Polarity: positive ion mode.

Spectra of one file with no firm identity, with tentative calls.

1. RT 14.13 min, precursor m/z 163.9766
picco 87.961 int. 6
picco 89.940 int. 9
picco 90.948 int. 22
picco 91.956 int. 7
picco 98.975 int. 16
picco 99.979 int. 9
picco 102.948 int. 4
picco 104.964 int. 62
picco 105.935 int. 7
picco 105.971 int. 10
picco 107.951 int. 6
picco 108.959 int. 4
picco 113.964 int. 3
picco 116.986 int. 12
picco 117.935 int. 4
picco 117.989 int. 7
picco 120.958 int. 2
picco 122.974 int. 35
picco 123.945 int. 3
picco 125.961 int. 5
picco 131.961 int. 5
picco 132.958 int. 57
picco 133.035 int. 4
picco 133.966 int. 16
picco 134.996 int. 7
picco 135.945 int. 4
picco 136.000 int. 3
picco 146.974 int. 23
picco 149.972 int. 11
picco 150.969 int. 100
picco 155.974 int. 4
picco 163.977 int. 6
Reads as inorganic or metal-containing ion. (p = 0.80)

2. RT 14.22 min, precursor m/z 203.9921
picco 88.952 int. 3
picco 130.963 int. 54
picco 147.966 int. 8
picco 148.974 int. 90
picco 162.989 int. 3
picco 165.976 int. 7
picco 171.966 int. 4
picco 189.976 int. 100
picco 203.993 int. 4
Reads as inorganic or metal-containing ion. (p = 0.80)

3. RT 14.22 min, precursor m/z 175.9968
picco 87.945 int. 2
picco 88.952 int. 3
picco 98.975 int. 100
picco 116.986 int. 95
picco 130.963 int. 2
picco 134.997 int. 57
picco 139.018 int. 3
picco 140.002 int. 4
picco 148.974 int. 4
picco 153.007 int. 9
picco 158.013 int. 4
Reads as inorganic or metal-containing ion. (p = 0.65)
